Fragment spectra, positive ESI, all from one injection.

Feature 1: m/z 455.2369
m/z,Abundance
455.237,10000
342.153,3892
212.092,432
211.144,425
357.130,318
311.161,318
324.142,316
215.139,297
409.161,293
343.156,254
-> Ion C20H36N2NaO8+, likely [M+Na]+ of C20H36N2O8; structure open. Class: Carboxylic acids and derivatives. Another ion of the same compound would help confirm this. RT = 223 s.
Annotated peaks: 211.144 C11H19N2O2+; 212.092 C10H14NO4+; 215.139 C10H19N2O3+; 311.161 C15H23N2O5+ (loss of C5H13NaO3); 324.142 C14H23NNaO6+ (loss of C6H13NO2); 342.153 C14H25NNaO7+ (loss of C6H11NO); 455.237 C20H36N2NaO8+ precursor

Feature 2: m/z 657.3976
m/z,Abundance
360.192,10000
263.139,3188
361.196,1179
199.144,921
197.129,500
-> Likely CC(C)C(N)C(=O)NC(C(=O)NC(C(=O)N1CCCC1C(=O)N1CCCC1C(=O)NC(Cc1ccccc1)C(=O)O)C(C)C)C(C)C or a close isomer (C34H52N6O7, [M+H]+). Class: Polypeptides. RT = 224 s.
Ranked candidates for C34H52N6O7 [M+H]+: CC(C)C(N)C(=O)NC(C(=O)NC(C(=O)N1CCCC1C(=O)N1CCCC1C(=O)NC(Cc1ccccc1)C(=O)O)C(C)C)C(C)C: 72%; none of these: 28%
Annotated peaks: 197.129 C10H17N2O2+; 199.144 C10H19N2O2+; 263.139 C14H19N2O3+; 360.192 C19H26N3O4+

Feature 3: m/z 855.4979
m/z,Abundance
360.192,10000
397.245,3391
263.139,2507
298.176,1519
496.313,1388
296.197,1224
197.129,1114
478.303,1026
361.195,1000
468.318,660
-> [M+H]+ of C43H66N8O10; a weak lead is CC(C)C(NC(=O)C(NC(=O)C1CCCN1C(=O)C(N)C(C)O)C(C)C)C(=O)NC(C(=O)N1CCCC1C(=O)N1CCCC1C(=O)NC(Cc1ccccc1)C(=O)O)C(C)C or something close to it. Class: Polypeptides. RT = 225 s.
Ranked candidates for C43H66N8O10 [M+H]+: CC(C)C(NC(=O)C(NC(=O)C1CCCN1C(=O)C(N)C(C)O)C(C)C)C(=O)NC(C(=O)N1CCCC1C(=O)N1CCCC1C(=O)NC(Cc1ccccc1)C(=O)O)C(C)C: 63%; none of these: 37%
Annotated peaks: 197.129 C10H17N2O2+; 263.139 C14H19N2O3+; 296.197 C15H26N3O3+; 298.176 C14H24N3O4+

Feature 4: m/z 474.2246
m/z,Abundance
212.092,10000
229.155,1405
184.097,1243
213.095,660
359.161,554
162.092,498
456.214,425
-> Formula candidates: C24H32N3O7+ (score 0.29, explains 95%). RT = 227 s

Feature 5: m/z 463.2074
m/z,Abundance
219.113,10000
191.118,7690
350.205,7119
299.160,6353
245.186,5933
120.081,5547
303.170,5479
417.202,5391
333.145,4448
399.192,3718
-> Best ion formula, uncertain: C23H31N2O8+. RT = 227 s.
Annotated peaks: 191.118 C11H15N2O+; 219.113 C12H15N2O2+; 245.186 C12H25N2O3+; 299.160 C14H23N2O5+ (loss of C9H8O3); 303.170 C17H23N2O3+ (loss of C6H8O5); 333.145 C17H21N2O5+ (loss of C6H10O3); 399.192 C22H27N2O5+ (loss of CH2O2 + H2O); 417.202 C22H29N2O6+ (loss of CH2O2)

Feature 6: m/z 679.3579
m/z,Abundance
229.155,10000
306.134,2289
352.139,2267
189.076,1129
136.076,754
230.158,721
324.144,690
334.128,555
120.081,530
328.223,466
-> Low-mass fragments fit 136.076 C8H10NO+. RT = 228 s

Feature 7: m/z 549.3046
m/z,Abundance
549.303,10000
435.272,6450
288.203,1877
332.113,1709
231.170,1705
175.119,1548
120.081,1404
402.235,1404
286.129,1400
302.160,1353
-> Ion C26H41N6O7+, likely [M+H]+ of C26H40N6O7; structure open. RT = 228 s.
Annotated peaks: 175.119 C6H15N4O2+; 231.170 C11H23N2O3+; 286.129 C13H20NO6+; 288.203 C12H26N5O3+; 302.160 C14H24NO6+; 332.113 C17H18NO6+; 402.235 C17H32N5O6+ (loss of C9H9NO); 435.272 C21H35N6O4+ (loss of C5H6O3); 549.303 C26H41N6O7+ precursor

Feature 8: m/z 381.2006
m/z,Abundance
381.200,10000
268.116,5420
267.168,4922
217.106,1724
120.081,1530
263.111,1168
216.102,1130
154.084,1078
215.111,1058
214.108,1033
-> No annotation. RT = 228 s

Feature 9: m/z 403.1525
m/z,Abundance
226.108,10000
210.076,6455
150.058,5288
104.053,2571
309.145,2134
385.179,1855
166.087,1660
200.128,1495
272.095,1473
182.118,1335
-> Formula candidates: C17H27N2O7S+ (score 0.29, explains 91%). RT = 232 s

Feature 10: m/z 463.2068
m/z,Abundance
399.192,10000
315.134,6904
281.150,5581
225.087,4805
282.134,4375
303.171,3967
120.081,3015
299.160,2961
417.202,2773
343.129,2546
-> Ion C23H31N2O8+, likely [M+H]+ of C23H30N2O8; structure open. Class: Carboxylic acids and derivatives. RT = 240 s.
Annotated peaks: 225.087 C10H13N2O4+; 281.150 C14H21N2O4+ (loss of C9H10O4); 282.134 C14H20NO5+ (loss of C9H11NO3); 299.160 C14H23N2O5+ (loss of C9H8O3); 303.171 C17H23N2O3+ (loss of C6H8O5); 315.134 C17H19N2O4+ (loss of C6H12O4); 343.129 C18H19N2O5+ (loss of C5H12O3); 399.192 C22H27N2O5+ (loss of CH2O2 + H2O); 417.202 C22H29N2O6+ (loss of CH2O2)

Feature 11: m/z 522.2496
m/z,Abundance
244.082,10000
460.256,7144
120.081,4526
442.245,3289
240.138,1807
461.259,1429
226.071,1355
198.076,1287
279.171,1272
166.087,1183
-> Low-mass fragments fit 166.087 C9H12NO2+. RT = 242 s

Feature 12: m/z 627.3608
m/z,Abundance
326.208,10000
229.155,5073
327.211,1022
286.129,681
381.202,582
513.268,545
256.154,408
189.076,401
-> Formula candidates: C30H51N4O10+ (score 0.11, explains 96%). RT = 244 s

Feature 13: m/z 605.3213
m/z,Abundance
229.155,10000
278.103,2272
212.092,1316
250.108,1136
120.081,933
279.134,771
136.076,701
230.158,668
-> Best ion formula, uncertain: C30H45N4O9+. RT = 245 s.
Annotated peaks: 136.076 C8H10NO+; 212.092 C10H14NO4+; 229.155 C11H21N2O3+; 250.108 C13H16NO4+; 278.103 C14H16NO5+; 279.134 C14H19N2O4+

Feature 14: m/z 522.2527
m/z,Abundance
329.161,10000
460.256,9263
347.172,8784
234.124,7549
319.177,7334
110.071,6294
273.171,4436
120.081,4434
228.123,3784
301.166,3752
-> Low-mass fragments fit 110.071 C5H8N3+. RT = 247 s

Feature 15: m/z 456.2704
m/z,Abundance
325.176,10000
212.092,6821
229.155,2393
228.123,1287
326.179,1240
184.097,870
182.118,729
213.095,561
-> Ion C22H38N3O7+, likely [M+H]+ of C22H37N3O7; structure open. Class: Carboxylic acids and derivatives. RT = 247 s.
Annotated peaks: 182.118 C10H16NO2+; 184.097 C9H14NO3+; 212.092 C10H14NO4+; 228.123 C11H18NO4+; 229.155 C11H21N2O3+; 325.176 C16H25N2O5+ (loss of C6H13NO2)

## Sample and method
Organism: Viridibacillus sp. OK051
MS platform: Q Exactive
Preparation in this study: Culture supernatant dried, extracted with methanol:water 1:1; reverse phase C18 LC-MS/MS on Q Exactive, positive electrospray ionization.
Medium: R2A
Material: culture supernatant
Method: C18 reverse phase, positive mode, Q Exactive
Strain: Viridibacillus sp. OK051
Extract: methanol-water (1:1)
Title: Populus trees 153 microbial isolates
